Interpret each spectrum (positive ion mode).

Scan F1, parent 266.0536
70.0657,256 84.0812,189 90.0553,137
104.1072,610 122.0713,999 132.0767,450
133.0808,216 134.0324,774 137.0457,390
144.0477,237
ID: Low-mass fragments fit 122.0713 C6H8N3+, 90.0553 C3H8NO2+, 84.0812 C5H10N+, 70.0657 C4H8N+. Often a marker: 84.0812 (lysine or pipecolate immonium), 70.0657 (proline immonium); isomers are possible. Observed at 0.3 min.

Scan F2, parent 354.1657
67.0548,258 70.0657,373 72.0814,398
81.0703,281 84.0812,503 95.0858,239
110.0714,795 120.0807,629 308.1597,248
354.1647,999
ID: Ranked ion formulas (unconfirmed): C16H24N3O6+ (83% of fragment height). The first would be C16H23N3O6 as [M+H]+. Under C16H24N3O6+: fragments: 308.1597 C15H22N3O4+, 120.0807 C8H10N+, 110.0714 C5H8N3+, 95.0858 C7H11+, 84.0812 C5H10N+, 81.0703 C6H9+, 72.0814 C4H10N+, 70.0657 C4H8N+, 67.0548 C5H7+. Observed at 0.6 min.

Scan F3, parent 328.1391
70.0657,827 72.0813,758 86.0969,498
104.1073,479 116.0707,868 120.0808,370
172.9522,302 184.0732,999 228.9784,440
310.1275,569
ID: Ranked ion formulas (unconfirmed): C15H22NO7+ (65% of fragment height). The first would be C15H21NO7 as [M+H]+. Under C15H22NO7+: assigned ions: 120.0808 C8H10N+, 116.0707 C5H10NO2+, 104.1073 C5H14NO+, 86.0969 C5H12N+, 72.0813 C4H10N+, 70.0657 C4H8N+. Observed at 0.6 min.

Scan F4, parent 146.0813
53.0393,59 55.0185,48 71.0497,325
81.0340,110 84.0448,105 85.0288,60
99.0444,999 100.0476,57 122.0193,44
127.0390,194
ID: Likely formula C6H11NO3 ([M+H]+, ion C6H12NO3+). Observed at 0.8 min.
Assigned peaks: 99.0444: C5H7O2+ (loss of CH5NO); 85.0288: C4H5O2+ (loss of C2H7NO); 84.0448: C4H6NO+ (loss of C2H6O2); 81.0340: C5H5O+ (loss of CH7NO2); 71.0497: C4H7O+ (loss of C2H5NO2); 55.0185: C3H3O+ (loss of C3H9NO2); 53.0393: C4H5+ (loss of C2H7NO3)

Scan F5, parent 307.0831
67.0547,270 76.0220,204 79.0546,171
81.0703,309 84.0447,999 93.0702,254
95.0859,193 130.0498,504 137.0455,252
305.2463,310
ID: Low-mass fragments fit 95.0859 C7H11+, 93.0702 C7H9+, 84.0447 C4H6NO+, 81.0703 C6H9+, 79.0546 C6H7+, 67.0547 C5H7+. Often a marker: 84.0447 (glutamate or glutamine fragment); isomers are possible. Observed at 1.1 min.

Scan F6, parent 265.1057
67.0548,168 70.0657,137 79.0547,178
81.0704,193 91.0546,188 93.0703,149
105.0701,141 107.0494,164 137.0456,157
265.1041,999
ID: Low-mass fragments fit 107.0494 C7H7O+, 105.0701 C8H9+, 93.0703 C7H9+, 91.0546 C7H7+, 81.0704 C6H9+, 79.0547 C6H7+, 70.0657 C4H8N+, 67.0548 C5H7+. Often a marker: 91.0546 (benzyl or tropylium), 70.0657 (proline immonium); isomers are possible. Observed at 2.3 min.

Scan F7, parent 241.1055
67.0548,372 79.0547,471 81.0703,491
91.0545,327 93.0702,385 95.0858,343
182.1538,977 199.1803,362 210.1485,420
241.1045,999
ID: Low-mass fragments fit 95.0858 C7H11+, 93.0702 C7H9+, 91.0545 C7H7+, 81.0703 C6H9+, 79.0547 C6H7+, 67.0548 C5H7+. Often a marker: 91.0545 (benzyl or tropylium); isomers are possible. Observed at 2.3 min.

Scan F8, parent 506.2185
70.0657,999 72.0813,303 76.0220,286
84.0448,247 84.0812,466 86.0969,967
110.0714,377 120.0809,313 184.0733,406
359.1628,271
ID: Low-mass fragments fit 120.0809 C8H10N+, 110.0714 C5H8N3+, 86.0969 C5H12N+, 84.0812 C5H10N+, 84.0448 C4H6NO+, 72.0813 C4H10N+, 70.0657 C4H8N+. Often a marker: 120.0809 (phenylalanine immonium), 110.0714 (histidine immonium), 84.0812 (lysine or pipecolate immonium); isomers are possible. Observed at 2.3 min.

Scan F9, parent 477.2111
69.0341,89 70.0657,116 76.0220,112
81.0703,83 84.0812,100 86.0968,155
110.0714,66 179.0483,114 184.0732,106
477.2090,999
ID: Low-mass fragments fit 110.0714 C5H8N3+, 86.0968 C5H12N+, 84.0812 C5H10N+, 81.0703 C6H9+, 70.0657 C4H8N+, 69.0341 C4H5O+. Often a marker: 110.0714 (histidine immonium), 84.0812 (lysine or pipecolate immonium), 70.0657 (proline immonium); isomers are possible. Observed at 2.4 min.

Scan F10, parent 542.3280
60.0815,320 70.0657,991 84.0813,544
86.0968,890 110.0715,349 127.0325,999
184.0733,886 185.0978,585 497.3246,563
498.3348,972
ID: Low-mass fragments fit 110.0715 C5H8N3+, 86.0968 C5H12N+, 84.0813 C5H10N+, 70.0657 C4H8N+, 60.0815 C3H10N+. Often a marker: 110.0715 (histidine immonium), 84.0813 (lysine or pipecolate immonium), 70.0657 (proline immonium); isomers are possible. Observed at 2.5 min.

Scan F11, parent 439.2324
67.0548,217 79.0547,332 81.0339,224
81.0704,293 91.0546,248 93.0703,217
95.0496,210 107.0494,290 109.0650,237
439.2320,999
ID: Low-mass fragments fit 109.0650 C7H9O+, 107.0494 C7H7O+, 95.0496 C6H7O+, 93.0703 C7H9+, 91.0546 C7H7+, 81.0704 C6H9+, 81.0339 C5H5O+, 79.0547 C6H7+, 67.0548 C5H7+. Often a marker: 91.0546 (benzyl or tropylium); isomers are possible. Observed at 2.5 min.

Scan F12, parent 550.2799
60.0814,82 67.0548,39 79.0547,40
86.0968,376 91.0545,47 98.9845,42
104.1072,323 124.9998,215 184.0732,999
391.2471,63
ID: Ranked ion formulas (unconfirmed): C27H45NNaO7S+ (97% of fragment height). Low-mass fragments fit 104.1072 C5H14NO+, 86.0968 C5H12N+, 60.0814 C3H10N+. Often a marker: 104.1072 (choline); isomers are possible. Observed at 2.5 min.

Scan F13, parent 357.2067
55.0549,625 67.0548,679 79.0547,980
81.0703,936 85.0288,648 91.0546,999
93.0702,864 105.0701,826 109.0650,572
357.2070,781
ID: Low-mass fragments fit 109.0650 C7H9O+, 105.0701 C8H9+, 93.0702 C7H9+, 91.0546 C7H7+, 85.0288 C4H5O2+, 81.0703 C6H9+, 79.0547 C6H7+, 67.0548 C5H7+, 55.0549 C4H7+. Often a marker: 91.0546 (benzyl or tropylium); isomers are possible. Observed at 2.5 min.

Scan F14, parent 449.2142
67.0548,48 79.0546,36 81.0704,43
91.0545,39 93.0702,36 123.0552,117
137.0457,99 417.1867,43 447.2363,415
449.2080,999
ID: Low-mass fragments fit 93.0702 C7H9+, 91.0545 C7H7+, 81.0704 C6H9+, 79.0546 C6H7+, 67.0548 C5H7+. Observed at 2.6 min.

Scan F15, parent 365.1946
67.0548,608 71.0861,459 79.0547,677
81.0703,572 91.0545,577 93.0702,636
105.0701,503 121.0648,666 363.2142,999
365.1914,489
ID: Tentative composition C20H29O6+. Observed at 2.7 min.
Assigned peaks: 121.0648: C8H9O+; 105.0701: C8H9+; 93.0702: C7H9+; 91.0545: C7H7+; 81.0703: C6H9+; 79.0547: C6H7+; 71.0861: C5H11+; 67.0548: C5H7+

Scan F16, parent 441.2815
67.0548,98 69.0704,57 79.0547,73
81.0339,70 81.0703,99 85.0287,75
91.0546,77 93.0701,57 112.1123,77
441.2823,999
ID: Low-mass fragments fit 112.1123 C7H14N+, 93.0701 C7H9+, 91.0546 C7H7+, 85.0287 C4H5O2+, 81.0703 C6H9+, 81.0339 C5H5O+, 79.0547 C6H7+, 69.0704 C5H9+, 67.0548 C5H7+. Often a marker: 91.0546 (benzyl or tropylium); isomers are possible. Observed at 2.7 min.

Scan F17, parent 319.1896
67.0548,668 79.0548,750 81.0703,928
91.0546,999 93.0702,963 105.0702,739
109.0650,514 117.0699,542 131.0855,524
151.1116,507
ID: Likely formula C19H26O4 ([M+H]+, ion C19H27O4+). Observed at 2.7 min.
Assigned peaks: 151.1116: C10H15O+; 131.0855: C10H11+; 117.0699: C9H9+; 109.0650: C7H9O+; 105.0702: C8H9+; 93.0702: C7H9+; 91.0546: C7H7+; 81.0703: C6H9+; 79.0548: C6H7+; 67.0548: C5H7+

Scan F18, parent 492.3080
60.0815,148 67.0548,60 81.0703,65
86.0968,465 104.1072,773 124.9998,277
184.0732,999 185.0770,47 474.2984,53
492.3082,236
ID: A weak lead: LPC 16:2, C24H46NO7P, [M+H]+. Observed at 2.8 min.
Assigned peaks: 492.3082: C24H47NO7P+ (precursor); 474.2984: C24H45NO6P+ (loss of H2O); 184.0732: C5H15NO4P+; 124.9998: C2H6O4P+; 104.1072: C5H14NO+; 86.0968: C5H12N+; 81.0703: C6H9+; 67.0548: C5H7+; 60.0815: C3H10N+

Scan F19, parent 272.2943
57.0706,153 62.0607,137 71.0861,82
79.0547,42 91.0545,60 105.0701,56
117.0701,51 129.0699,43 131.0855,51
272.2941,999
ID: Tentative composition C17H38NO+. Observed at 2.9 min.

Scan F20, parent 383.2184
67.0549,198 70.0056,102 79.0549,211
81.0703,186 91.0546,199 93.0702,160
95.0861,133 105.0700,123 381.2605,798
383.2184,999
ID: Likely formula C22H32O4 ([M+Na]+, ion C22H32NaO4+). Observed at 2.9 min.
Assigned peaks: 383.2184: C22H32NaO4+ (precursor); 105.0700: C8H9+; 95.0861: C7H11+; 93.0702: C7H9+; 91.0546: C7H7+; 81.0703: C6H9+; 79.0549: C6H7+; 67.0549: C5H7+

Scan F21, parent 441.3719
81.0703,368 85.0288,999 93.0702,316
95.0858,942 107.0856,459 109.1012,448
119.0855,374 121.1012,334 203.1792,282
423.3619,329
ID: Likely formula C30H48O2 ([M+H]+, ion C30H49O2+). Observed at 3.1 min.
Assigned peaks: 423.3619: C30H47O+ (loss of H2O); 203.1792: C15H23+; 121.1012: C9H13+; 119.0855: C9H11+; 109.1012: C8H13+; 107.0856: C8H11+; 95.0858: C7H11+; 93.0702: C7H9+; 85.0288: C4H5O2+; 81.0703: C6H9+
Ranked candidates: 0.28 Soyaspongenol C, CC1(C)C=CC2(C)CCC3(C)C(=CCC4C5(C)CCC(O)C(C)(CO)C5CCC43C)C2C1 as [M+H]+; 0.08 soyasapogenol B, CC1(C)CC(O)C2(C)CCC3(C)C(=CCC4C5(C)CCC(O)C(C)(CO)C5CCC43C)C2C1 as [M+H-H2O]+; 0.03 CC1C(=O)CCC2C1(C)CCC1C2(C)CCC2(C)C3CC(C)(CO)CCC3(CO)CCC12C as [M+H-H2O]+; 0.61 other

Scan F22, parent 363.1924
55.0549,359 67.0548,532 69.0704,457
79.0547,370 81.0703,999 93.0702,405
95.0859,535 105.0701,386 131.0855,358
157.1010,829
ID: A weak lead: FA 18:3;O2 methyl ester, C19H32O4, [M+K]+. This ion alone may not settle the call. Observed at 3.2 min.
Assigned peaks: 157.1010: C12H13+; 131.0855: C10H11+; 105.0701: C8H9+; 95.0859: C7H11+; 93.0702: C7H9+; 81.0703: C6H9+; 79.0547: C6H7+; 69.0704: C5H9+; 67.0548: C5H7+; 55.0549: C4H7+

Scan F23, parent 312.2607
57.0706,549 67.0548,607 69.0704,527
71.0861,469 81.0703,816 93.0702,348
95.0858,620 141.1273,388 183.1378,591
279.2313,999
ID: A weak lead: FA 18:2;O methyl ester, C19H34O3, [M+H]+. What was isolated is the M+1 isotope of that ion. Observed at 3.3 min.

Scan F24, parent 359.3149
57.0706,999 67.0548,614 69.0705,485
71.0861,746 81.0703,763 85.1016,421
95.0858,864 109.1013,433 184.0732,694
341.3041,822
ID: Low-mass fragments fit 109.1013 C8H13+, 95.0858 C7H11+, 85.1016 C6H13+, 81.0703 C6H9+, 71.0861 C5H11+, 69.0705 C5H9+, 67.0548 C5H7+, 57.0706 C4H9+. Observed at 3.4 min.

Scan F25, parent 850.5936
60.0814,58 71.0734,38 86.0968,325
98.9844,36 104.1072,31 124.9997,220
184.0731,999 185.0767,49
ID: A weak lead: PC 40:6;O, C48H84NO9P, [M+H]+. Observed at 3.8 min.
Assigned peaks: 184.0731: C5H15NO4P+; 124.9997: C2H6O4P+; 86.0968: C5H12N+; 60.0814: C3H10N+

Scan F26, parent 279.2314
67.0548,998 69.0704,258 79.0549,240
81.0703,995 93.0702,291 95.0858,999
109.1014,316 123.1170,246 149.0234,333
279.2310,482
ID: A weak lead: FA 18:2;O, C18H32O3, [M+H-H2O]+. Observed at 4.6 min.
Assigned peaks: 279.2310: C18H31O2+ (precursor); 123.1170: C9H15+; 109.1014: C8H13+; 95.0858: C7H11+; 93.0702: C7H9+; 81.0703: C6H9+; 79.0549: C6H7+; 69.0704: C5H9+; 67.0548: C5H7+

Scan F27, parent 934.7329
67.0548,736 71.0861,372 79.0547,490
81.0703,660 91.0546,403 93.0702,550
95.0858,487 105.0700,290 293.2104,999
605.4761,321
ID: Low-mass fragments fit 105.0700 C8H9+, 95.0858 C7H11+, 93.0702 C7H9+, 91.0546 C7H7+, 81.0703 C6H9+, 79.0547 C6H7+, 71.0861 C5H11+, 67.0548 C5H7+. Often a marker: 91.0546 (benzyl or tropylium); isomers are possible. Observed at 4.7 min.

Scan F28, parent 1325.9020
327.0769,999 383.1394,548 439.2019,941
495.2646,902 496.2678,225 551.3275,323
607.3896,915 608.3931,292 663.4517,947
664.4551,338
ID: [2M+H]+ of C42H63O4P, probably Tris(2,4-di-tert-butylphenyl)phosphate, CC(C)(C)c1ccc(OP(=O)(Oc2ccc(C(C)(C)C)cc2C(C)(C)C)Oc2ccc(C(C)(C)C)cc2C(C)(C)C)c(C(C)(C)C)c1. This ion alone may not settle the call. Observed at 5.1 min.
Assigned peaks: 383.1394: C15H29O7P2+; 327.0769: C11H21O7P2+

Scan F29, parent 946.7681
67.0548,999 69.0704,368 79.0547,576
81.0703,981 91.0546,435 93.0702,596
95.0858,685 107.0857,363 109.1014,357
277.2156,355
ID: Tentative composition C57H104NO9+. This ion alone may not settle the call. Observed at 5.4 min.
Assigned peaks: 277.2156: C18H29O2+; 109.1014: C8H13+; 107.0857: C8H11+; 95.0858: C7H11+; 93.0702: C7H9+; 91.0546: C7H7+; 81.0703: C6H9+; 79.0547: C6H7+; 69.0704: C5H9+; 67.0548: C5H7+

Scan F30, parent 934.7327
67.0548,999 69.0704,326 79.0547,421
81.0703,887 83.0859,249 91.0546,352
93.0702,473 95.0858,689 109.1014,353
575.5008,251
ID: Low-mass fragments fit 109.1014 C8H13+, 95.0858 C7H11+, 93.0702 C7H9+, 91.0546 C7H7+, 83.0859 C6H11+, 81.0703 C6H9+, 79.0547 C6H7+, 69.0704 C5H9+, 67.0548 C5H7+. Often a marker: 91.0546 (benzyl or tropylium); isomers are possible. Observed at 5.4 min.

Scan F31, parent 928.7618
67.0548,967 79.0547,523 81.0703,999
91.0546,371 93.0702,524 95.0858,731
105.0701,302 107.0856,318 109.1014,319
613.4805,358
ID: Tentative composition C57H102NO8+. Observed at 5.4 min.
Assigned peaks: 109.1014: C8H13+; 107.0856: C8H11+; 105.0701: C8H9+; 95.0858: C7H11+; 93.0702: C7H9+; 91.0546: C7H7+; 81.0703: C6H9+; 79.0547: C6H7+; 67.0548: C5H7+

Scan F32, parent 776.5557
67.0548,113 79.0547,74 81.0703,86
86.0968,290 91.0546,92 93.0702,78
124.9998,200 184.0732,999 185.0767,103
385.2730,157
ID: Tentative composition C45H79NO7P+. Observed at 5.5 min.
Assigned peaks: 184.0732: C5H15NO4P+; 124.9998: C2H6O4P+; 93.0702: C7H9+; 91.0546: C7H7+; 86.0968: C5H12N+; 81.0703: C6H9+; 79.0547: C6H7+; 67.0548: C5H7+

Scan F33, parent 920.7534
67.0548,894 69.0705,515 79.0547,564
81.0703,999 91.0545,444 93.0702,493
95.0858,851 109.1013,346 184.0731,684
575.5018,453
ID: Low-mass fragments fit 109.1013 C8H13+, 95.0858 C7H11+, 93.0702 C7H9+, 91.0545 C7H7+, 81.0703 C6H9+, 79.0547 C6H7+, 69.0705 C5H9+, 67.0548 C5H7+. Often a marker: 91.0545 (benzyl or tropylium); isomers are possible. Observed at 5.5 min.

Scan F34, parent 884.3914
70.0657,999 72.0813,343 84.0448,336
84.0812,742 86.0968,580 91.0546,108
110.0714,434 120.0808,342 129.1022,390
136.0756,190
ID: Low-mass fragments fit 120.0808 C8H10N+, 110.0714 C5H8N3+, 91.0546 C7H7+, 86.0968 C5H12N+, 84.0812 C5H10N+, 84.0448 C4H6NO+, 72.0813 C4H10N+, 70.0657 C4H8N+. Often a marker: 120.0808 (phenylalanine immonium), 110.0714 (histidine immonium), 84.0812 (lysine or pipecolate immonium); isomers are possible. Observed at 5.8 min.

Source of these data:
Sample origin: Mus musculus
Instrument: Q Exactive Plus
Run details: strain: C3H/HeJ; treatment: infected, benznidazole; material: oesophagus; time: 17 days after infection; health: acute Chagas disease; method: C8 column, positive mode, Q Exactive Plus
Title: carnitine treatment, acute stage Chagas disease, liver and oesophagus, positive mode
